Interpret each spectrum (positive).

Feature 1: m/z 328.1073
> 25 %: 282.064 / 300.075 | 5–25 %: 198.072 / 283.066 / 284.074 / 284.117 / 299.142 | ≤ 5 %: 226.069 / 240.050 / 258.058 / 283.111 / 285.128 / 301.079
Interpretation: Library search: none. No formula scored well. Mass differences fit C2H4 to 300.075, C2H6O to 282.064. Observed at 3.8 min.

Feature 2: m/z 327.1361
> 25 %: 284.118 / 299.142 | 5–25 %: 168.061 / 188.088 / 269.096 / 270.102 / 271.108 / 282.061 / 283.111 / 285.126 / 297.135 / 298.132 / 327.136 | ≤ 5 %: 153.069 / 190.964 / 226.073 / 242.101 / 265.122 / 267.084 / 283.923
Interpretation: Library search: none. Ranked ion formulas (unconfirmed): C21H20NaO2+ (score 0.13, explains 67%). Mass differences fit C2H2O to 285.126. Observed at 4.1 min.

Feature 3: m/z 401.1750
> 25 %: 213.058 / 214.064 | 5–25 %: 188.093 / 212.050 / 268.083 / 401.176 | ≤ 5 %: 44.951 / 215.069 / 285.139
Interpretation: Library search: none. Ranked ion formulas (unconfirmed): C18H29N2O6S+ (score 0.15, explains 85%). Observed at 4.4 min.

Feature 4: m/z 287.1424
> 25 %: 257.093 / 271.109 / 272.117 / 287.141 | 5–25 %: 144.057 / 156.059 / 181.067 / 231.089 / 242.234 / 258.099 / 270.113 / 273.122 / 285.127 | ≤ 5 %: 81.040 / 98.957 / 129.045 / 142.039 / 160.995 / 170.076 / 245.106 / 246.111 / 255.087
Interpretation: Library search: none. Ranked ion formulas (unconfirmed): C14H24O4P+ (score 0.13, explains 42%). Observed at 4.6 min.

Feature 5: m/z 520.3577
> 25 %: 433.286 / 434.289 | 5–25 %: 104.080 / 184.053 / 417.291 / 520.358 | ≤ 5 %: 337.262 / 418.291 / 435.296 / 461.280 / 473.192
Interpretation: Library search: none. Ranked ion formulas (unconfirmed): C29H50N3O3S+ (score 0.14, explains 72%). Observed at 5.1 min.

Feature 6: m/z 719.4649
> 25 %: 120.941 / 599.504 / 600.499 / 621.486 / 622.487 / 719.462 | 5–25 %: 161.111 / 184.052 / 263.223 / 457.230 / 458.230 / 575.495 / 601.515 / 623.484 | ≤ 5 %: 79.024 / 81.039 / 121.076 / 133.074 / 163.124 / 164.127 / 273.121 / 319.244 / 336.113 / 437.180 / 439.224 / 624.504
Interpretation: Best ion formula, uncertain: C39H69NaO8P+. Observed at 5.6 min.

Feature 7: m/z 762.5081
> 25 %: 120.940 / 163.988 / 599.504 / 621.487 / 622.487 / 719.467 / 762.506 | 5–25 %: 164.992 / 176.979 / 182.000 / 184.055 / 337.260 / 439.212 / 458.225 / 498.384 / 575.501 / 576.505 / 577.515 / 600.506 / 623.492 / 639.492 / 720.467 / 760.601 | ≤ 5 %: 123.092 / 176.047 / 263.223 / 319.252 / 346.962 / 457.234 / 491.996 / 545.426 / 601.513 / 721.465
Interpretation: Tentatively the lipid PE 38:7 (C43H72NO8P, [M+H]+). Observed at 5.7 min.

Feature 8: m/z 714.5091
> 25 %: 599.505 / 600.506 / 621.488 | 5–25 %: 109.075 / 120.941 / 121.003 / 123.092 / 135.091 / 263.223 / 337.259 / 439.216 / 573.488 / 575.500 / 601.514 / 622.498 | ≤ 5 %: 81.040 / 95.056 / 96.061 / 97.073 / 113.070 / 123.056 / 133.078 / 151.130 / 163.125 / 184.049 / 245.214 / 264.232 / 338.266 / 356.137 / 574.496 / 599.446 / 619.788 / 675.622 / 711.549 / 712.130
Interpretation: Probably PE 34:3, C39H72NO8P, as [M+H]+. This scan alone may not settle the call. Observed at 5.9 min.

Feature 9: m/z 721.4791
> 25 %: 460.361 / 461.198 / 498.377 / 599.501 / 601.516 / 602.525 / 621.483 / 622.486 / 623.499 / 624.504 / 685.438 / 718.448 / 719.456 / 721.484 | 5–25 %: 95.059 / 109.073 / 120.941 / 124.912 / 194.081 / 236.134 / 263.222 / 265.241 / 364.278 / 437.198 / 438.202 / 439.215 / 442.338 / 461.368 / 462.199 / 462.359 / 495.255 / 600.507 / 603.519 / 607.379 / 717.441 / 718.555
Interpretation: Probably PA 36:3, C39H71O8P, as [M+Na]+. Observed at 8.2 min.

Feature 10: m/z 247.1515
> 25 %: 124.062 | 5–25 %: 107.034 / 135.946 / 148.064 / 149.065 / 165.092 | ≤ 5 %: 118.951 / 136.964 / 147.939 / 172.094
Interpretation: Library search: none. No formula scored well. Observed at 9.3 min.

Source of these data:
MS platform: impact HD
Run type: pooled QC
Data set: Mount Pisgah Mushrooms 2019 Samples
Accession: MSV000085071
